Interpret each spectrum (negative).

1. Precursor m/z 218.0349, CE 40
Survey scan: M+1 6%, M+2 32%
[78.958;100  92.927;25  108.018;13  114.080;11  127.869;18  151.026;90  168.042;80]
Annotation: Reads as inorganic or metal-containing ion. A better scan would help confirm this. Estimated probability 0.78. tR 58 s.

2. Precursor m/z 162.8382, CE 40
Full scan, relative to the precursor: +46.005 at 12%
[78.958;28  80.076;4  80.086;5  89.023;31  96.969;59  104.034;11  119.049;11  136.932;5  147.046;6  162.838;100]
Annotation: No confident formula. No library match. tR 58 s.

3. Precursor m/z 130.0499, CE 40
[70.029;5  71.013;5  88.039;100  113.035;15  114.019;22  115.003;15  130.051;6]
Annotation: C5H8NO3-; most likely C5H9NO3 as [M-H]-. No structure assigned. Estimated probability 0.88. The spectrum may be mixed. tR 58 s.
Structure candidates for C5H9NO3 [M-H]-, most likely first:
  N-acetylalanine, CC(=O)NC(C)C(=O)O 0.45
  2-(1-hydroxyethenylamino)propanoic acid, C=C(O)NC(C)C(=O)O 0.04
  other 0.51
Assigned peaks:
  70.029 C3H4NO- (loss of C2H4O2)
  71.013 C3H3O2- (loss of C2H5NO)
  88.039 C3H6NO2- (loss of C2H2O)
  114.019 C4H4NO3- (loss of CH4)
  130.051 precursor

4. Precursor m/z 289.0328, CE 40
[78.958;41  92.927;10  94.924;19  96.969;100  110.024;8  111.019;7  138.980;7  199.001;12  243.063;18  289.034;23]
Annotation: C7H14O10P-; most likely C7H15O10P as [M-H]-. No structure assigned. Likely class: Organooxygen compounds. A better scan would help confirm this. Estimated probability 0.93. The spectrum may be mixed. tR 58 s.
Structure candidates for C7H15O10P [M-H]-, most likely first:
  Sedoheptulose 7-phosphate, O=C(CO)C(O)C(O)C(O)C(O)COP(=O)(O)O 0.30
  O=P(O)(O)OCC1OC(O)(CO)C(O)C(O)C1O 0.03
  other 0.67
Assigned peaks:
  78.958 O3P-
  96.969 H2O4P- (loss of C7H12O6)
  138.980 C2H4O5P- (loss of C5H10O5)
  199.001 C4H8O7P- (loss of C3H6O3)
  289.034 precursor

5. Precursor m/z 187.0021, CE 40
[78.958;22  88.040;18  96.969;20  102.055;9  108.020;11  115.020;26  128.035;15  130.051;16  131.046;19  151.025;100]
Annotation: Mass differences fit HCl to 151.025. No confident formula. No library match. tR 58 s.

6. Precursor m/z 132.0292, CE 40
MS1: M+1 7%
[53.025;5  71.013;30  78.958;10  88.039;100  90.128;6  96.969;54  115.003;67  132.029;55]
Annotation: [M-H]- of C4H7NO4; a weak lead is Aspartic acid, NC(CC(=O)O)C(=O)O or something close to it. Estimated probability 0.57. tR 59 s.
Structure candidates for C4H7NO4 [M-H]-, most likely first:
  Aspartic acid, NC(CC(=O)O)C(=O)O 0.46
  4-amino-2-hydroxy-4-oxobutanoic acid, NC(=O)CC(O)C(=O)O 0.09
  other 0.45
Assigned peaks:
  71.013 C3H3O2- (loss of CH3NO2)
  88.039 C3H6NO2- (loss of CO2)
  115.003 C4H3O4- (loss of NH3)
  132.029 precursor

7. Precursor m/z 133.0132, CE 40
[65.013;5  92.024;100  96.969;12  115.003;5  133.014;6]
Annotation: No confident formula. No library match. The spectrum may be mixed. tR 59 s.

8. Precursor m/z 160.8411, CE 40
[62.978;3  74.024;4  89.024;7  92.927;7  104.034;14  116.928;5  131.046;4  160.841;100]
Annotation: No confident formula. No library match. tR 59 s.

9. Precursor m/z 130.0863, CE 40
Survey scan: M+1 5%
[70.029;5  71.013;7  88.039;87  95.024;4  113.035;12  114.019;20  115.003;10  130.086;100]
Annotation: C6H12NO2-; most likely C6H13NO2 as [M-H]-. No structure assigned. Estimated probability 0.78. tR 59 s.
Assigned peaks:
  70.029 C3H4NO- (loss of C3H8O)
  71.013 C3H3O2- (loss of C3H9N)
  88.039 C3H6NO2- (loss of C3H6)
  130.086 precursor

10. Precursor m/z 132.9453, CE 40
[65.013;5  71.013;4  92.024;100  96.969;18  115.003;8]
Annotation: Mass differences fit HCl to 96.969. No confident formula. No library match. tR 59 s.

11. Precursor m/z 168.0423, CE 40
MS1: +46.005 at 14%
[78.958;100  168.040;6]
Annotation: C4H11NO4P-; most likely C4H12NO4P as [M-H]-. No structure assigned. Likely class: Organic phosphoric acids and derivatives. Estimated probability 0.72. tR 59 s.
Structure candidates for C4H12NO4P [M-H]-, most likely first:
  Demanyl phosphate, CN(C)CCOP(=O)(O)O 0.25
  (2-amino-2-methylpropyl) dihydrogen phosphate, CC(C)(N)COP(=O)(O)O 0.06
  other 0.69
Assigned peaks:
  78.958 O3P- (loss of C4H11NO)
  168.040 precursor

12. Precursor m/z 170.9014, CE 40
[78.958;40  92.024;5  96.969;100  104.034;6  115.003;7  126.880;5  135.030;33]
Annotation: Reads as inorganic or metal-containing ion. Estimated probability 0.80. tR 59 s.

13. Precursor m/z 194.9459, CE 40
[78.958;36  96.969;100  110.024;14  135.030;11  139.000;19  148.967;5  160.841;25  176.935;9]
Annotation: Reads as inorganic or metal-containing ion. Estimated probability 0.80. tR 59 s.

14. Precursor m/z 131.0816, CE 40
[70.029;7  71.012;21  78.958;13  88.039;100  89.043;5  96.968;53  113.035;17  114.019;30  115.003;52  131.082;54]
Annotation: C5H11N2O2-; most likely C5H12N2O2 as [M-H]-. No structure assigned. The spectrum may be mixed. tR 59 s.

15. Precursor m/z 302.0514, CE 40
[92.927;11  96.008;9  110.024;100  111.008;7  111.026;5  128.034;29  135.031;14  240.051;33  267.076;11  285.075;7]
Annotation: C11H12NO9-; most likely C11H13NO9 as [M-H]-. No structure assigned. A better scan would help confirm this. Estimated probability 0.91. tR 59 s.
Structure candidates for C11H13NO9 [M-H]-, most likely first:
  O=C(O)CCC(C(=O)O)N1C(=O)CC(O)(CC(=O)O)C1=O 0.11
  O=C(O)C=C(CC(=O)NC(CCC(=O)O)C(=O)O)C(=O)O (in silico) 0.10
  other 0.79
Assigned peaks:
  96.008 C4H2NO2-
  110.024 C5H4NO2- (loss of C6H8O7)
  111.008 C5H3O3- (loss of C6H9NO6)
  128.034 C5H6NO3- (loss of C6H6O6)
  135.031 C7H5NO2-•

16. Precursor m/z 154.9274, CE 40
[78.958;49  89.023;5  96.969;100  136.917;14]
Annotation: Reads as inorganic or metal-containing ion. Estimated probability 0.80. tR 59 s.

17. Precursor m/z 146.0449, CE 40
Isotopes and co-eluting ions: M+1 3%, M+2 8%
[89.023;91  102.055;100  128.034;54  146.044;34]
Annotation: C5H8NO4-; most likely C5H9NO4 as [M-H]-. No structure assigned. Estimated probability 0.90. tR 60 s.
Structure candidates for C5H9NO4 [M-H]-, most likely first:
  glutamic acid, NC(CCC(=O)O)C(=O)O 0.39
  other 0.61
Assigned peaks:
  89.023 C3H5O3- (loss of C2H3NO)
  102.055 C4H8NO2- (loss of CO2)
  128.034 C5H6NO3- (loss of H2O)
  146.044 precursor

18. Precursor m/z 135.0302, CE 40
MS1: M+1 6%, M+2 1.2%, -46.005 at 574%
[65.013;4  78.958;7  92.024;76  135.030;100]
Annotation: Mass differences fit HNCO to 92.024. No confident formula. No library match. tR 60 s.

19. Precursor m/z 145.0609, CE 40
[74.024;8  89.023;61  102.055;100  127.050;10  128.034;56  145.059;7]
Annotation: C5H9N2O3-; most likely C5H10N2O3 as [M-H]-. No structure assigned. Estimated probability 0.87. tR 60 s.
Assigned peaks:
  74.024 C2H4NO2- (loss of C3H5NO)
  89.023 C3H5O3- (loss of C2H4N2)
  102.055 C4H8NO2- (loss of HNCO)
  127.050 C5H7N2O2- (loss of H2O)
  128.034 C5H6NO3- (loss of NH3)

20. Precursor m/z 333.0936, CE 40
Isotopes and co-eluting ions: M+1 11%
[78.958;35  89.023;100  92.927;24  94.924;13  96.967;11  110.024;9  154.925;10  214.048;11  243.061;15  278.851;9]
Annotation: No confident formula. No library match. tR 60 s.

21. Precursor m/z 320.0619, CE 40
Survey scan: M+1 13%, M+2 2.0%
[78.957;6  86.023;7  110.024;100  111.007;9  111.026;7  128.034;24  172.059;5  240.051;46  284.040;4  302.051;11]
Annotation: Mass differences fit H2O to 302.051. No confident formula. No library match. tR 61 s.

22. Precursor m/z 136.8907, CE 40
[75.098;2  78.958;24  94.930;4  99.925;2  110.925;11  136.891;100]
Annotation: Reads as inorganic or metal-containing ion. Estimated probability 0.80. tR 61 s.

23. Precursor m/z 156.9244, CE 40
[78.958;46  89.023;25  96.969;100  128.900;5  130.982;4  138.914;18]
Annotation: Reads as inorganic or metal-containing ion. Estimated probability 0.80. tR 61 s.

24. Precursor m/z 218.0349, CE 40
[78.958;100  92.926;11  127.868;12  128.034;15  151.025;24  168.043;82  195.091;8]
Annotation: Reads as inorganic or metal-containing ion. A better scan would help confirm this. Estimated probability 0.78. tR 62 s.

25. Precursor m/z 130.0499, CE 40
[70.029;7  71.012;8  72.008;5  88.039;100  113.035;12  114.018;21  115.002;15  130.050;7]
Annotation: C5H8NO3-; most likely C5H9NO3 as [M-H]-. No structure assigned. Estimated probability 0.88. The spectrum may be mixed. tR 62 s.
Structure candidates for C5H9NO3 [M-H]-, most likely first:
  N-acetylalanine, CC(=O)NC(C)C(=O)O 0.45
  2-(1-hydroxyethenylamino)propanoic acid, C=C(O)NC(C)C(=O)O 0.04
  other 0.51
Assigned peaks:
  70.029 C3H4NO- (loss of C2H4O2)
  71.012 C3H3O2- (loss of C2H5NO)
  72.008 C2H2NO2- (loss of C3H6O)
  88.039 C3H6NO2- (loss of C2H2O)
  114.018 C4H4NO3- (loss of CH4)
  130.050 precursor

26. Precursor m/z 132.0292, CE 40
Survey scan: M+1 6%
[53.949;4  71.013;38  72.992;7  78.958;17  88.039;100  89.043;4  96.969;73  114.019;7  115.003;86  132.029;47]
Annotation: [M-H]- of C4H7NO4; a weak lead is Aspartic acid, NC(CC(=O)O)C(=O)O or something close to it. Estimated probability 0.58. tR 62 s.
Structure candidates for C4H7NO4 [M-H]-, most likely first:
  Aspartic acid, NC(CC(=O)O)C(=O)O 0.47
  4-amino-2-hydroxy-4-oxobutanoic acid, NC(=O)CC(O)C(=O)O 0.09
  other 0.44
Assigned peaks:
  71.013 C3H3O2- (loss of CH3NO2)
  72.992 C2HO3- (loss of C2H5NO)
  88.039 C3H6NO2- (loss of CO2)
  114.019 C4H4NO3- (loss of H2O)
  115.003 C4H3O4- (loss of NH3)
  132.029 precursor

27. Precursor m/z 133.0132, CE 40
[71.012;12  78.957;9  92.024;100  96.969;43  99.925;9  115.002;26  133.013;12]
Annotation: No confident formula. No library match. The spectrum may be mixed. tR 62 s.

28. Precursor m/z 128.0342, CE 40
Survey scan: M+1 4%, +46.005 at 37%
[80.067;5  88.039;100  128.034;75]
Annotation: Ion formula probably C5H6NO3-. Estimated probability 0.75. tR 62 s.

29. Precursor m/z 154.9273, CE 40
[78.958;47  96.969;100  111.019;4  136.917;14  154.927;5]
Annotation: Reads as inorganic or metal-containing ion. Estimated probability 0.80. tR 63 s.

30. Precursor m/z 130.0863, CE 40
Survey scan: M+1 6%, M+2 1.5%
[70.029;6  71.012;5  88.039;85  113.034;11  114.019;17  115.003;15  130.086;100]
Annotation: C6H12NO2-; most likely C6H13NO2 as [M-H]-. No structure assigned. Estimated probability 0.78. tR 63 s.
Assigned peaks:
  70.029 C3H4NO- (loss of C3H8O)
  71.012 C3H3O2- (loss of C3H9N)
  88.039 C3H6NO2- (loss of C3H6)
  130.086 precursor

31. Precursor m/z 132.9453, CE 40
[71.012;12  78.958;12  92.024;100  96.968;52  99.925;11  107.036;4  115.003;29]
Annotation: Mass differences fit HCl to 96.968. No confident formula. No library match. tR 63 s.

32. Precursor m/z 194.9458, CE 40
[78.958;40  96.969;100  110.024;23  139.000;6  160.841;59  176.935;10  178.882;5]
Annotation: Reads as inorganic or metal-containing ion. Estimated probability 0.80. tR 63 s.

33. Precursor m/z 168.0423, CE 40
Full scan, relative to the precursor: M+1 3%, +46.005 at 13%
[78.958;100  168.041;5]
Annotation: [M-H]- of C4H12NO4P; best candidate, uncertain: Demanyl phosphate, CN(C)CCOP(=O)(O)O. Likely class: Organic phosphoric acids and derivatives. Estimated probability 0.67. tR 63 s.
Structure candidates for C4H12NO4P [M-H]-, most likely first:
  Demanyl phosphate, CN(C)CCOP(=O)(O)O 0.67
  other 0.33
Assigned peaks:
  78.958 O3P- (loss of C4H11NO)
  168.041 precursor

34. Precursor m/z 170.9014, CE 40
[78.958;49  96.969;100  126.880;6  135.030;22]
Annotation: Reads as inorganic or metal-containing ion. Estimated probability 0.80. tR 63 s.

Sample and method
Organism or sample type: Homo sapiens
Acquired on: Thermo Q Exactive HF-X Orbitrap
Method: negative ion mode
Material: gastric cancer cells
Strain: SNU-668 Erastin-resistant
Genotype: non-targeting control shRNA
Sample metadata: treatment: Control; chromatography: Reversed phase; ACQUITY UPLC HSS T3 (100 x 2.1 mm, 1.8 µm)
Study: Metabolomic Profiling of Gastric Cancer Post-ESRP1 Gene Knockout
